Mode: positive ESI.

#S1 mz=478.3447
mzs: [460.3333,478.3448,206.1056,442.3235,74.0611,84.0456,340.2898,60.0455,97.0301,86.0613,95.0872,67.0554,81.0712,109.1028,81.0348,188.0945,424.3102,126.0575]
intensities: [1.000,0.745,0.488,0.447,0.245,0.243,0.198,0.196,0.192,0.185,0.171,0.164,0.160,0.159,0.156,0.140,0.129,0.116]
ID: Losses from the precursor: H2O to 460.3333, 2 H2O to 442.3235. Eluted at 6.2 min.

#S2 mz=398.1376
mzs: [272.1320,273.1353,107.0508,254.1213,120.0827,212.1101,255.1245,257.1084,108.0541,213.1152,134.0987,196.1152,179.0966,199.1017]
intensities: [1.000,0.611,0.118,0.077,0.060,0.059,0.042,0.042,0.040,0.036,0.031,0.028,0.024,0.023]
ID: Formula candidates: C17H24N3O6S+ (82% of fragment height). Eluted at 5.7 min.

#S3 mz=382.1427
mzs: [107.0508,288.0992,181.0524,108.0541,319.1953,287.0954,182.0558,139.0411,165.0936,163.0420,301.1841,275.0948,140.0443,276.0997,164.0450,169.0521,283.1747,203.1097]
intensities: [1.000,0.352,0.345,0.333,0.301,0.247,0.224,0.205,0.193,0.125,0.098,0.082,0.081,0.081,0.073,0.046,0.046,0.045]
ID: Formula candidates: C17H24N3O5S+ (76% of fragment height). Eluted at 6.3 min.

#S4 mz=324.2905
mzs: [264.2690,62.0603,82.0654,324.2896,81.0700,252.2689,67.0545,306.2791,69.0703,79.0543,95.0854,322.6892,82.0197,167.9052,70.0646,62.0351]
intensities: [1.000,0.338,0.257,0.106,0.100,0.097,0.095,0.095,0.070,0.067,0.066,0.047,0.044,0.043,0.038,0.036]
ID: A weak lead: Cer 20:1;O2, C20H39NO3, [M+H-H2O]+. Eluted at 8.1 min.
Peaks: 62.0603 C2H8NO+; 67.0545 C5H7+; 69.0703 C5H9+; 79.0543 C6H7+; 81.0700 C6H9+; 82.0654 C5H8N+; 95.0854 C7H11+; 252.2689 C17H34N+ (C3H4O2 lost); 264.2690 C18H34N+ (C2H4O2 lost); 306.2791 C20H36NO+ (H2O lost); 324.2896 C20H38NO2+ (precursor)

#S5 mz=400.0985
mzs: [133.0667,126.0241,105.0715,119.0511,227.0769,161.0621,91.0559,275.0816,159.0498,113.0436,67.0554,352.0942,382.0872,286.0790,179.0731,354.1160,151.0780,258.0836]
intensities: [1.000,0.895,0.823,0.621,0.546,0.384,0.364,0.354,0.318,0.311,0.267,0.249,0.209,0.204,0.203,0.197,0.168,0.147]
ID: Tentative composition C18H19NNaO8+. Another ion of the same compound would help confirm this. Some main peaks are unassigned, so the spectrum may be mixed. Eluted at 4.5 min.

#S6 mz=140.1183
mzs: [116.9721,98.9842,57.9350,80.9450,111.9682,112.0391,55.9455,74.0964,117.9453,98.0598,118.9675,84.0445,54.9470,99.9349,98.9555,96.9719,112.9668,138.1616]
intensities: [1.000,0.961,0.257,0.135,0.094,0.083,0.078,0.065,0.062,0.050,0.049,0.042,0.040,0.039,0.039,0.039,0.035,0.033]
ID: Unassigned. Eluted at 1.0 min.

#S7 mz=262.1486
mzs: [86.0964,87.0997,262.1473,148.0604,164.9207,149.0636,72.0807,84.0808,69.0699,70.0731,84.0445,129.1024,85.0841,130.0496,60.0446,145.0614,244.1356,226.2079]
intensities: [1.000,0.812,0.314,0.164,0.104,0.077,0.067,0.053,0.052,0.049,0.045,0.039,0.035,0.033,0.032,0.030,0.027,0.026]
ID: [M+H]+ of C11H20N2O5; a weak lead is Leu-Glu, CC(C)CC(N)C(=O)NC(CCC(=O)O)C(=O)O or something close to it. What was isolated is the M+1 isotope of that ion. Eluted at 1.2 min.

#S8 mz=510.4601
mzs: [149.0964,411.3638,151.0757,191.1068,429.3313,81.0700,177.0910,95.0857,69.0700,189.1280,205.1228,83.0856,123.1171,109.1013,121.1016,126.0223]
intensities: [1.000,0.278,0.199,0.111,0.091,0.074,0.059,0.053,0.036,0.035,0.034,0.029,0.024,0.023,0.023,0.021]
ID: Fragments with one fitting formula: 151.0757 C9H11O2+, 149.0964 C10H13O+, 95.0857 C7H11+, 81.0700 C6H9+. Eluted at 7.8 min.

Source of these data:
Organism or sample type: Mus musculus
Mass spectrometer: Q Exactive
Title: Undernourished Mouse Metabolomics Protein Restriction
